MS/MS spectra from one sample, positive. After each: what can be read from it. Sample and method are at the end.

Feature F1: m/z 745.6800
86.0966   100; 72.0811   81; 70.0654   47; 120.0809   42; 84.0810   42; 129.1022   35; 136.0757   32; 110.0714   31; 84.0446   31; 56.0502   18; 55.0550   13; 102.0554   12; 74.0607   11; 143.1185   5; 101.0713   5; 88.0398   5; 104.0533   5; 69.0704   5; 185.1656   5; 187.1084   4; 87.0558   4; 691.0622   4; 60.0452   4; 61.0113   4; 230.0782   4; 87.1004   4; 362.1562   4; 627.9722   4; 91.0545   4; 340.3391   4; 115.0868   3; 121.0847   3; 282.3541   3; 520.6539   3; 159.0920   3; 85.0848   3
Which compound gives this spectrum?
Fragments with one fitting formula: 143.1185 C7H15N2O+, 136.0757 C8H10NO+, 120.0809 C8H10N+, 110.0714 C5H8N3+, 102.0554 C4H8NO2+, 101.0713 C4H9N2O+, 88.0398 C3H6NO2+, 86.0966 C5H12N+, 84.0810 C5H10N+, 84.0446 C4H6NO+, 74.0607 C3H8NO+, 72.0811 C4H10N+, 70.0654 C4H8N+, 56.0502 C3H6N+, 55.0550 C4H7+. Ranked ion formulas (unconfirmed): C47H89N2O4+ 0.20. It comes off at 5.4 min.

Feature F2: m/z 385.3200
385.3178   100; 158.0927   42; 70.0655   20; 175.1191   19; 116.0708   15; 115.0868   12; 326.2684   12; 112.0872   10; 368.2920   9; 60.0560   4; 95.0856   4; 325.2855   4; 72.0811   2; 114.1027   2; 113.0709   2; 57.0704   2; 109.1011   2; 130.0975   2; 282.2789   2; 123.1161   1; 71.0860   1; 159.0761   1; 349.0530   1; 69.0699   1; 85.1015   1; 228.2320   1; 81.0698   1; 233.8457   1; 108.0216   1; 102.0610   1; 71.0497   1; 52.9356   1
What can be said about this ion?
Tentatively C14:0 N-Acyl Arginine, CCCCCCCCCCCCCC(=O)NC(CCCN=C(N)N)C(=O)O or a related isomer (C20H40N4O3, [M+H]+). (p = 0.57). It comes off at 5.4 min.
Peaks:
57.0704 C4H9+
70.0655 C4H8N+
72.0811 C4H10N+
95.0856 C7H11+
109.1011 C8H13+
112.0872 C5H10N3+
113.0709 C5H9N2O+
114.1027 C5H12N3+
115.0868 C5H11N2O+
116.0708 C5H10NO2+
130.0975 C5H12N3O+
158.0927 C6H12N3O2+
175.1191 C6H15N4O2+
325.2855 C19H37N2O2+ loss of CH4N2O
326.2684 C19H36NO3+ loss of CH5N3
368.2920 C20H38N3O3+ loss of NH3
385.3178 precursor

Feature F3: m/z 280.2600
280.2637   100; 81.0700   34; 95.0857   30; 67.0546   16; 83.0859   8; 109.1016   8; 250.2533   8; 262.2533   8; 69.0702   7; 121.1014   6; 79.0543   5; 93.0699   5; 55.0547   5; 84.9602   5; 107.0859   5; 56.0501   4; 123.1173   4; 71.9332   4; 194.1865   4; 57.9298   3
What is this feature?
Fragments with one fitting formula: 79.0543 C6H7+, 69.0702 C5H9+, 67.0546 C5H7+, 56.0501 C3H6N+, 55.0547 C4H7+. It comes off at 5.4 min.

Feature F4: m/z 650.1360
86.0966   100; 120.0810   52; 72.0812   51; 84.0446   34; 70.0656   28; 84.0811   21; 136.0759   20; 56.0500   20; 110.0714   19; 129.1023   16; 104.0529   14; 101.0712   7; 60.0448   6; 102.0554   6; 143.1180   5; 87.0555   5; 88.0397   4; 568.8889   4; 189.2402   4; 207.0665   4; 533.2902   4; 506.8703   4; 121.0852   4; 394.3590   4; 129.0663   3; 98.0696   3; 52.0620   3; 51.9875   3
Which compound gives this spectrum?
Fragments with one fitting formula: 143.1180 C7H15N2O+, 136.0759 C8H10NO+, 120.0810 C8H10N+, 110.0714 C5H8N3+, 102.0554 C4H8NO2+, 101.0712 C4H9N2O+, 86.0966 C5H12N+, 84.0811 C5H10N+, 84.0446 C4H6NO+, 72.0812 C4H10N+, 70.0656 C4H8N+, 60.0448 C2H6NO+, 56.0500 C3H6N+. It comes off at 5.4 min.

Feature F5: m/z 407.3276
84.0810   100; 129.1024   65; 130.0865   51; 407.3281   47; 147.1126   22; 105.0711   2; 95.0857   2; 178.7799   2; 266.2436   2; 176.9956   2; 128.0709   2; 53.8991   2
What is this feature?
Likely formula C24H42N2O3 ([M+H]+, ion C24H43N2O3+). This scan alone may not settle the call. (p = 0.76). It comes off at 5.4 min.
Peaks:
84.0810 C5H10N+
130.0865 C6H12NO2+
147.1126 C6H15N2O2+
407.3281 precursor

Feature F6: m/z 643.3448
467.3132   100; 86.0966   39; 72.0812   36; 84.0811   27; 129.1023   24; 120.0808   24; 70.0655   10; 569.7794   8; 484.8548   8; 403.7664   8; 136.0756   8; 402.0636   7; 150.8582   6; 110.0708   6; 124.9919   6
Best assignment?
Tentative composition C32H47N6O8+. (p = 0.66). It comes off at 5.6 min.
Peaks:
70.0655 C4H8N+
72.0812 C4H10N+
84.0811 C5H10N+
86.0966 C5H12N+
110.0708 C5H8N3+
120.0808 C8H10N+
136.0756 C8H10NO+
467.3132 C26H39N6O2+

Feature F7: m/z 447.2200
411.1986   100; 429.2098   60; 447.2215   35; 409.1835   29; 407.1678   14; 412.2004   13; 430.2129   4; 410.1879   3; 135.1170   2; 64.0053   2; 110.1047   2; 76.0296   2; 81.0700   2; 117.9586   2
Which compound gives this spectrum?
Tentative composition C26H28FN4O2+. This scan alone may not settle the call. (p = 0.76). It comes off at 5.7 min.
Peaks:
411.1986 C26H24FN4+ loss of 2 H2O
429.2098 C26H26FN4O+ loss of H2O
447.2215 precursor

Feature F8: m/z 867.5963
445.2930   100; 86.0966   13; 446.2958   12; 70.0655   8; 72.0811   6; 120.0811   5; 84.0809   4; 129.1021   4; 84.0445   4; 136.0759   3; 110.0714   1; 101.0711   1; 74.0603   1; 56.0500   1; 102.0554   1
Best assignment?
Fragments with one fitting formula: 120.0811 C8H10N+, 86.0966 C5H12N+, 72.0811 C4H10N+, 70.0655 C4H8N+. It comes off at 5.7 min.

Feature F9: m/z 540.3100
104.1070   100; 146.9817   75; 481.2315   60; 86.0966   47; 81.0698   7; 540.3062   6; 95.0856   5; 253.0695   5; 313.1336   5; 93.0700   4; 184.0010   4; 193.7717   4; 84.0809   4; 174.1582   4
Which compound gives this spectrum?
Fragments with one fitting formula: 104.1070 C5H14NO+, 86.0966 C5H12N+, 81.0698 C6H9+. It comes off at 5.7 min.

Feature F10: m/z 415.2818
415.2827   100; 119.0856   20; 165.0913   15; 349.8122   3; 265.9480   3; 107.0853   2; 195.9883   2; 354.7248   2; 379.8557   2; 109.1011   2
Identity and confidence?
Tentative composition C24H40NaO4+. (p = 0.83). It comes off at 5.7 min.
Peaks:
107.0853 C8H11+
109.1011 C8H13+
119.0856 C9H11+
165.0913 C10H13O2+
415.2827 precursor

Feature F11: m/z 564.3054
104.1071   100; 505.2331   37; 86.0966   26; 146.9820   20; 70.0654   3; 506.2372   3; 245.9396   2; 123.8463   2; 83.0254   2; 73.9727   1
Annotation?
A weak lead: LPC 20:5, C28H48NO7P, [M+Na]+. (p = 0.50). It comes off at 5.8 min.
Peaks:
86.0966 C5H12N+
104.1071 C5H14NO+
146.9820 C2H5NaO4P+
505.2331 C25H39NaO7P+ loss of C3H9N

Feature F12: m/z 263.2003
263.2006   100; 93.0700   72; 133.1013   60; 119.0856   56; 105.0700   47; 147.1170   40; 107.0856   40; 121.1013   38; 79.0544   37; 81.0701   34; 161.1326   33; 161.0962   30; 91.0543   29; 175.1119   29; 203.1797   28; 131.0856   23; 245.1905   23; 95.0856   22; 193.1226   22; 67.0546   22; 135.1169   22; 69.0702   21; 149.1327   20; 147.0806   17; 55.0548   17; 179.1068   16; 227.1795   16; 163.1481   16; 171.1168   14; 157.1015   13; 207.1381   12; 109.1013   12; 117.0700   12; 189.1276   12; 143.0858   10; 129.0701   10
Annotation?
A weak lead: FA 17:3;O, C17H28O3, [M+H-H2O]+. (p = 0.69). It comes off at 5.8 min.
Peaks:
55.0548 C4H7+
67.0546 C5H7+
69.0702 C5H9+
79.0544 C6H7+
81.0701 C6H9+
91.0543 C7H7+
93.0700 C7H9+
95.0856 C7H11+
105.0700 C8H9+
107.0856 C8H11+
109.1013 C8H13+
117.0700 C9H9+
119.0856 C9H11+
121.1013 C9H13+
129.0701 C10H9+
131.0856 C10H11+
133.1013 C10H13+
135.1169 C10H15+
143.0858 C11H11+
147.0806 C10H11O+
147.1170 C11H15+
149.1327 C11H17+
161.0962 C11H13O+
161.1326 C12H17+
163.1481 C12H19+
175.1119 C12H15O+ loss of C5H12O
179.1068 C11H15O2+ loss of C6H12
189.1276 C13H17O+ loss of C4H10O
193.1226 C12H17O2+ loss of C5H10
203.1797 C15H23+ loss of C2H4O2
207.1381 C13H19O2+ loss of C4H8
227.1795 C17H23+ loss of 2 H2O
245.1905 C17H25O+ loss of H2O
263.2006 precursor

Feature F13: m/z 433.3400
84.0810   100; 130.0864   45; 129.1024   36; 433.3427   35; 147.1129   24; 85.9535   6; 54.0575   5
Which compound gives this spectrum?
Likely the lipid FA 20:4 amide of lysine (C26H44N2O3, [M+H]+). (p = 0.90). It comes off at 5.8 min.
Peaks:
84.0810 C5H10N+
130.0864 C6H12NO2+
147.1129 C6H15N2O2+
433.3427 precursor

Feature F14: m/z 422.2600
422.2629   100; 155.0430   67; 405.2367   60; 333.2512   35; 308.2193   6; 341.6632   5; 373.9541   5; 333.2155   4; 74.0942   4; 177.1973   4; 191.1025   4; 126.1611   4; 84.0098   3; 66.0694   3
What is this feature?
Tentatively CCCCCCCCCCCCCC(=O)NCC(=O)NC(CC(N)=O)C(=O)O or a related isomer (C20H37N3O5, [M+Na]+). Likely class: Carboxylic acids and derivatives. (p = 0.51). It comes off at 5.8 min.
Structure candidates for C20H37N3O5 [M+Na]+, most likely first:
CCCCCCCCCCCCCC(=O)NCC(=O)NC(CC(N)=O)C(=O)O, p=0.21
other, p=0.79
Peaks:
155.0430 C4H8N2NaO3+
191.1025 C7H15N2O4+
333.2155 C17H30N2NaO3+ loss of C3H7NO2
333.2512 C18H34N2NaO2+ loss of C2H3NO3
405.2367 C20H34N2NaO5+ loss of NH3
422.2629 precursor

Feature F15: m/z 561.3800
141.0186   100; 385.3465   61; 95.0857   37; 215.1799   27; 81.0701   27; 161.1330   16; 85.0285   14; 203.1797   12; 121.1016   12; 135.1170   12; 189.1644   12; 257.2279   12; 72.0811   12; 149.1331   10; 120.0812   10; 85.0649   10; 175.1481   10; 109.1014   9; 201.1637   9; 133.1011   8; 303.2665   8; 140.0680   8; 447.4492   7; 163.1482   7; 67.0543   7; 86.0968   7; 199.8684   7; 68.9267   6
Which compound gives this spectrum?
Fragments with one fitting formula: 163.1482 C12H19+, 161.1330 C12H17+, 149.1331 C11H17+, 141.0186 C6H5O4+, 135.1170 C10H15+, 133.1011 C10H13+, 121.1016 C9H13+, 120.0812 C8H10N+, 109.1014 C8H13+, 95.0857 C7H11+, 86.0968 C5H12N+, 85.0649 C5H9O+, 85.0285 C4H5O2+, 81.0701 C6H9+, 72.0811 C4H10N+, 67.0543 C5H7+. It comes off at 5.8 min.

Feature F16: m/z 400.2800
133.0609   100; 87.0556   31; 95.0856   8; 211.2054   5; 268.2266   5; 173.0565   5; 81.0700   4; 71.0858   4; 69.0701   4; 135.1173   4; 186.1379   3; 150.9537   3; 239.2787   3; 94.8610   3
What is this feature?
Tentatively CCCCCCCCCCCCCC(=O)NCC(=O)NC(CC(N)=O)C(=O)O or a related isomer (C20H37N3O5, [M+H]+). Likely class: Carboxylic acids and derivatives. (p = 0.66). It comes off at 5.8 min.
Structure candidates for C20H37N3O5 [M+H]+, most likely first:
CCCCCCCCCCCCCC(=O)NCC(=O)NC(CC(N)=O)C(=O)O, p=0.66
other, p=0.34
Peaks:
81.0700 C6H9+
87.0556 C3H7N2O+
95.0856 C7H11+
133.0609 C4H9N2O3+
173.0565 C6H9N2O4+
211.2054 C14H27O+
268.2266 C16H30NO2+

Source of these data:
Organism: Mus musculus
Mass spectrometer: Q Exactive
Preparation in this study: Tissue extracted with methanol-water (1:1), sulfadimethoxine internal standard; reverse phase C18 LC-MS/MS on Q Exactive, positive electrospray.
Extract: methanol-water (1:1)
Method: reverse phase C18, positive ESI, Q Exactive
Data set: ABX 3D Mouse Plates 1-16
